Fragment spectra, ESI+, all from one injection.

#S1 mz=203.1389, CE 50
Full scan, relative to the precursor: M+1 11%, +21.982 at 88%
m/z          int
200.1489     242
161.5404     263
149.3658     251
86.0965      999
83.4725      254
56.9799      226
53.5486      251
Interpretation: Ion formula C9H19N2O3+; adduct and structure open. Some main peaks are unassigned, so the spectrum may be mixed. RT = 1149 s

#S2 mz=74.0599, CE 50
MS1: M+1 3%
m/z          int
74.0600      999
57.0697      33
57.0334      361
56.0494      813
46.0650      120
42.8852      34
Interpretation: Ion C3H8NO+, likely [M+H]+ of C3H7NO; structure open. RT = 1150 s.
Assigned peaks: 74.0600 C3H8NO+ precursor | 57.0334 C3H5O+ | 56.0494 C3H6N+ | 46.0650 C2H8N+
Ranked candidates for C3H7NO [M+H]+: Aminoacetone, CC(=O)CN, p=0.39 | Propanamide, CCC(N)=O, p=0.09 | 2-aminoprop-2-en-1-ol, C=C(N)CO, p=0.03 | other, p=0.49

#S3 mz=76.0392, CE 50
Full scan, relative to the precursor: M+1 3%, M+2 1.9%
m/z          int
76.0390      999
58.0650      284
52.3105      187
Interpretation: Best ion formula, uncertain: C2H6NO2+. A better scan would help confirm this. RT = 1150 s

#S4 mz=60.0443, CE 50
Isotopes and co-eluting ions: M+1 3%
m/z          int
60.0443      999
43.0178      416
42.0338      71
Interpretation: Ion formula C2H6NO+; adduct and structure open. Class: Carboximidic acids and derivatives. May be an in-source fragment. RT = 1150 s.
Assigned peaks: 60.0443 C2H6NO+ precursor | 43.0178 C2H3O+ | 42.0338 C2H4N+

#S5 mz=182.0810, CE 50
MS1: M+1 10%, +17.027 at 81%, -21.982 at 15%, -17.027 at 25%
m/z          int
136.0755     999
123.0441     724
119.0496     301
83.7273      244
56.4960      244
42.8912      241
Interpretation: [M+H]+ of C9H11NO3; a weak lead is Tyrosine, NC(Cc1ccc(O)cc1)C(=O)O or something close to it. RT = 1150 s.
Assigned peaks: 136.0755 C8H10NO+ | 123.0441 C7H7O2+ | 119.0496 C8H7O+
Ranked candidates for C9H11NO3 [M+H]+: Tyrosine, NC(Cc1ccc(O)cc1)C(=O)O, p=0.43 | o-Tyrosine, NC(Cc1ccccc1O)C(=O)O, p=0.07 | Adrenalone, CNCC(=O)c1ccc(O)c(O)c1, p=0.05 | other, p=0.45

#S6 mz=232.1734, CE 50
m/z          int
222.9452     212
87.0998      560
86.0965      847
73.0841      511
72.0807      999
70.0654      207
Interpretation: [M+H]+ of C11H22N2O3; a weak lead is ValylIsoleucine, CCC(C)C(NC(=O)C(N)C(C)C)C(=O)O or something close to it. Class: Carboxylic acids and derivatives. What was isolated is the M+1 isotope of that ion. RT = 1151 s

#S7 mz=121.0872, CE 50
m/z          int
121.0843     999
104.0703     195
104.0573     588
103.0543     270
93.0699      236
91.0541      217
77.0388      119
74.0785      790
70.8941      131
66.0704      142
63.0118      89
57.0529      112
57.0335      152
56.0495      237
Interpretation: Fragments with one fitting formula: 93.0699 C7H9+, 91.0541 C7H7+, 77.0388 C6H5+, 56.0495 C3H6N+. Possible markers: 91.0541 (benzyl or tropylium). The spectrum may be mixed. RT = 1152 s

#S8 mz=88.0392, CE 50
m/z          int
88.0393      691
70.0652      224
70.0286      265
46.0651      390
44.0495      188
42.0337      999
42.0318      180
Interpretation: Mass differences fit CH2O2 to 42.0337. Fragments with one fitting formula: 70.0286 C3H4NO+, 44.0495 C2H6N+, 42.0337 C2H4N+. The spectrum may be mixed. RT = 1153 s

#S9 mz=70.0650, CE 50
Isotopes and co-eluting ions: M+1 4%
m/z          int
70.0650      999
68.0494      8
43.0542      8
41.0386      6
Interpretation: Ion formula C4H8N+; adduct and structure open. RT = 1154 s.
Assigned peaks: 70.0650 C4H8N+ precursor | 43.0542 C3H7+ | 41.0386 C3H5+

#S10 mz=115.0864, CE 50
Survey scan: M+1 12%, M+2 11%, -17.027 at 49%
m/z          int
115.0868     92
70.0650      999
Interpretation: Ion formula C5H11N2O+; adduct and structure open. Class: Carboxylic acids and derivatives. RT = 1154 s.
Assigned peaks: 115.0868 C5H11N2O+ precursor | 70.0650 C4H8N+
Ranked candidates: 3-aminopiperidin-2-one, NC1CCCNC1=O as [M+H]+, p=0.27 | Ornithine, NCCCC(N)C(=O)O as [M+H-H2O]+, p=0.27 | prolinamide, NC(=O)C1CCCN1 as [M+H]+, p=0.07 | other, p=0.39

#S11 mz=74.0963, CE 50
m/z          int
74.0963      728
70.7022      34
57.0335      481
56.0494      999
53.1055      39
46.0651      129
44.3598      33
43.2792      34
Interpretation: Ion C4H12N+, likely [M+H]+ of C4H11N; structure open. The spectrum may be mixed. RT = 1154 s

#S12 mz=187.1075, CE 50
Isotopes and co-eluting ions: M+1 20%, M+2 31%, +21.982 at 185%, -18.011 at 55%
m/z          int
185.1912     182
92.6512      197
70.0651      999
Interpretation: Ion C8H15N2O3+, likely [M+H]+ of C8H14N2O3; structure open. Class: Carboxylic acids and derivatives. A better scan would help confirm this. RT = 1154 s.
Assigned peaks: 70.0651 C4H8N+
Ranked candidates for C8H14N2O3 [M+H]+: Alanyl-proline, CC(N)C(=O)N1CCCC1C(=O)O, p=0.31 | Methyl prolylglycinate, COC(=O)CNC(=O)C1CCCN1, p=0.04 | other, p=0.65

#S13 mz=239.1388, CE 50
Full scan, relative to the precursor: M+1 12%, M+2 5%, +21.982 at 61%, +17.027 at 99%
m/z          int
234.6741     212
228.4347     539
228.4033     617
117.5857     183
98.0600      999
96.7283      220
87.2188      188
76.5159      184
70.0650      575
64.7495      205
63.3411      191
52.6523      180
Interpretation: Ion formula C12H19N2O3+; adduct and structure open. Some main peaks are unassigned, so the spectrum may be mixed. RT = 1154 s

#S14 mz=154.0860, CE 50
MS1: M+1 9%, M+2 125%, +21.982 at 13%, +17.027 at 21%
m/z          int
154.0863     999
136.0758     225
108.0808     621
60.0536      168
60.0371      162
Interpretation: Ion C8H12NO2+, likely [M+H]+ of C8H11NO2; structure open. RT = 1154 s.
Assigned peaks: 154.0863 C8H12NO2+ precursor | 136.0758 C8H10NO+ | 108.0808 C7H10N+

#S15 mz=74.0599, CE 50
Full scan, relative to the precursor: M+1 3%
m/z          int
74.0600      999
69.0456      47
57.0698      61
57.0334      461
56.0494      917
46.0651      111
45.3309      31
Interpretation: Ion C3H8NO+, likely [M+H]+ of C3H7NO; structure open. RT = 1155 s.
Assigned peaks: 74.0600 C3H8NO+ precursor | 57.0334 C3H5O+ | 56.0494 C3H6N+ | 46.0651 C2H8N+
Ranked candidates for C3H7NO [M+H]+: Aminoacetone, CC(=O)CN, p=0.39 | Propanamide, CCC(N)=O, p=0.09 | 2-aminoprop-2-en-1-ol, C=C(N)CO, p=0.03 | other, p=0.49

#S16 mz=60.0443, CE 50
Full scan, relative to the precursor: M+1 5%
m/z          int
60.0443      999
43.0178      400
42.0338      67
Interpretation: Ion formula C2H6NO+; adduct and structure open. Class: Carboximidic acids and derivatives. May be an in-source fragment. RT = 1155 s.
Assigned peaks: 60.0443 C2H6NO+ precursor | 43.0178 C2H3O+ | 42.0338 C2H4N+

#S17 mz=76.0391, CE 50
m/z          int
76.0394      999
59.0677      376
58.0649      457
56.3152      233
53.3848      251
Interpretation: Best ion formula, uncertain: C2H6NO2+. Some main peaks are unassigned, so the spectrum may be mixed. RT = 1155 s

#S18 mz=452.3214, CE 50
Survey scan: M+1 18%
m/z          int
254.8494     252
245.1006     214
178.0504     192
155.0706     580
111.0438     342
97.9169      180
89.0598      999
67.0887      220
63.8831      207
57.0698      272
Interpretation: Likely Bis[2-(2-butoxyethoxy)ethyl] hexandioate, CCCCOCCOCCOC(=O)CCCCC(=O)OCCOCCOCCCC or a close isomer (C22H42O8, [M+NH4]+). RT = 1155 s.
Assigned peaks: 178.0504 C9H8NO3+ | 155.0706 C8H11O3+ | 111.0438 C6H7O2+ | 89.0598 C4H9O2+ | 57.0698 C4H9+
Ranked candidates for C22H42O8 [M+NH4]+: Bis[2-(2-butoxyethoxy)ethyl] hexandioate, CCCCOCCOCCOC(=O)CCCCC(=O)OCCOCCOCCCC, p=0.48 | bis[2-[2-(2-methylpropoxy)ethoxy]ethyl] hexanedioate, CC(C)COCCOCCOC(=O)CCCCC(=O)OCCOCCOCC(C)C, p=0.04 | other, p=0.48

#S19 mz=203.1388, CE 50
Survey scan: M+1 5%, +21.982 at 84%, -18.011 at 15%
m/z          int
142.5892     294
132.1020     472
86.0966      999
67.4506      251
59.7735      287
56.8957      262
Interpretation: Ion C9H19N2O3+, likely [M+H]+ of C9H18N2O3; structure open. Class: Carboxylic acids and derivatives. RT = 1155 s.
Assigned peaks: 132.1020 C6H14NO2+ | 86.0966 C5H12N+
Ranked candidates for C9H18N2O3 [M+H]+: Ala-Leu, CC(C)CC(NC(=O)C(C)N)C(=O)O, p=0.37 | Ala-Ile, CCC(C)C(NC(=O)C(C)N)C(=O)O, p=0.06 | H-Beta-Ala-Leu-OH, CC(C)CC(NC(=O)CCN)C(=O)O, p=0.04 | other, p=0.53

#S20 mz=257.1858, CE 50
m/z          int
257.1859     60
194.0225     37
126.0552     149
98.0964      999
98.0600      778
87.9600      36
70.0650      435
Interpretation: Best ion formula, uncertain: C13H25N2O3+. The spectrum may be mixed. RT = 1155 s.
Assigned peaks: 257.1859 C13H25N2O3+ precursor | 126.0552 C6H8NO2+ | 98.0964 C6H12N+ | 98.0600 C5H8NO+ | 70.0650 C4H8N+

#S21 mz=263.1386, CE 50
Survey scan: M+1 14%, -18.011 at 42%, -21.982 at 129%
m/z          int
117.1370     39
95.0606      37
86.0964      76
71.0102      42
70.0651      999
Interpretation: Best ion formula, uncertain: C14H19N2O3+. RT = 1155 s.
Assigned peaks: 86.0964 C5H12N+ | 70.0651 C4H8N+
Ranked candidates for C14H18N2O3 [M+H]+: Prolylyphenylalanine, O=C(O)C(Cc1ccccc1)NC(=O)C1CCCN1, p=0.29 | other, p=0.71

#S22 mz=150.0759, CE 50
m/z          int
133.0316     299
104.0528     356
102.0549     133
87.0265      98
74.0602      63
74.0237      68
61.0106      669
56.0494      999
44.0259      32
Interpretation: Ion C5H12NO4+, likely [M+H]+ of C5H11NO4; structure open. Some main peaks are unassigned, so the spectrum may be mixed. The spectrum may be mixed. RT = 1157 s

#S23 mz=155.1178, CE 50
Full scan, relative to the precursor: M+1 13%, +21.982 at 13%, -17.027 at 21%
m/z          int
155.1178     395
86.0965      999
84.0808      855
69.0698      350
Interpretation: Ion C8H15N2O+, likely [M+H]+ of C8H14N2O; structure open. RT = 1158 s.
Assigned peaks: 155.1178 C8H15N2O+ precursor | 86.0965 C5H12N+ | 84.0808 C5H10N+ | 69.0698 C5H9+

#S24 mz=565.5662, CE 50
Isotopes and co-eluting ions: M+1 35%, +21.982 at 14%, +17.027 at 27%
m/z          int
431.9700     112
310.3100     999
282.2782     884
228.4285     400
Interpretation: Ion formula C36H73N2O2+; adduct and structure open. RT = 1158 s.
Assigned peaks: 310.3100 C20H40NO+ | 282.2782 C18H36NO+
Ranked candidates for C36H72N2O2 [M+H]+: N-[2-(hexadecanoylamino)ethyl]octadecanamide, CCCCCCCCCCCCCCCCCC(=O)NCCNC(=O)CCCCCCCCCCCCCCC, p=0.28 | N-[4-(hexadecanoylamino)butyl]hexadecanamide, CCCCCCCCCCCCCCCC(=O)NCCCCNC(=O)CCCCCCCCCCCCCCC, p=0.05 | other, p=0.67

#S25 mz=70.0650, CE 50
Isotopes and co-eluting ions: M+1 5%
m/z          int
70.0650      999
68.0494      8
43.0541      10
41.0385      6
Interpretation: Ion formula C4H8N+; adduct and structure open. RT = 1158 s.
Assigned peaks: 70.0650 C4H8N+ precursor | 43.0541 C3H7+ | 41.0385 C3H5+

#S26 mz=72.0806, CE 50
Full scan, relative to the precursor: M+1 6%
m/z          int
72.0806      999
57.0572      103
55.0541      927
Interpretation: Ion formula C4H10N+; adduct and structure open. May be an in-source fragment. RT = 1158 s.
Assigned peaks: 72.0806 C4H10N+ precursor | 55.0541 C4H7+

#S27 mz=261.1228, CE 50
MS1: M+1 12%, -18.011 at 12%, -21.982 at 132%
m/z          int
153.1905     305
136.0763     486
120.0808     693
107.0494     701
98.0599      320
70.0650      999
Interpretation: Ion C14H17N2O3+, likely [M+H]+ of C14H16N2O3; structure open. Class: Carboxylic acids and derivatives. RT = 1159 s.
Assigned peaks: 136.0763 C8H10NO+ | 120.0808 C8H10N+ | 107.0494 C7H7O+ | 98.0599 C5H8NO+ | 70.0650 C4H8N+
Ranked candidates for C14H16N2O3 [M+H]+: cyclo(Phe-4-Hyp), O=C1C(Cc2ccccc2)N=C(O)C2CC(O)CN12, p=0.30 | cyclo(tyrosyl-prolyl), O=C1NC(Cc2ccc(O)cc2)C(=O)N2CCCC12, p=0.27 | cyclo(-L-Phe-D-6-Hyp), O=C1C(Cc2ccccc2)N=C(O)C2(O)CCCN12, p=0.09 | O=C1NC(Cc2ccccc2)C(=O)N2CCC(O)C12, p=0.03 | other, p=0.31

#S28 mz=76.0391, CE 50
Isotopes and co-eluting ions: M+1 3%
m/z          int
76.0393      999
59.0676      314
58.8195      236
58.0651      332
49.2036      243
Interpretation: Best ion formula, uncertain: C2H6NO2+. RT = 1159 s

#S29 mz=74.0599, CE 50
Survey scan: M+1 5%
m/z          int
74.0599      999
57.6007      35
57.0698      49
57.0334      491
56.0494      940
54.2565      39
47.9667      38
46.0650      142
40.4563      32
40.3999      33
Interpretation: Ion C3H8NO+, likely [M+H]+ of C3H7NO; structure open. RT = 1159 s.
Assigned peaks: 74.0599 C3H8NO+ precursor | 57.0334 C3H5O+ | 56.0494 C3H6N+ | 46.0650 C2H8N+
Ranked candidates for C3H7NO [M+H]+: Aminoacetone, CC(=O)CN, p=0.39 | Propanamide, CCC(N)=O, p=0.09 | 2-aminoprop-2-en-1-ol, C=C(N)CO, p=0.03 | other, p=0.49

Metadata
Organism: Escherichia coli
Mass spectrometer: Thermo Orbitrap Exploris 240
Sample: strain: clinical isolate; time: 0 h; material: culture supernatant; treatment: untreated growth control
Title: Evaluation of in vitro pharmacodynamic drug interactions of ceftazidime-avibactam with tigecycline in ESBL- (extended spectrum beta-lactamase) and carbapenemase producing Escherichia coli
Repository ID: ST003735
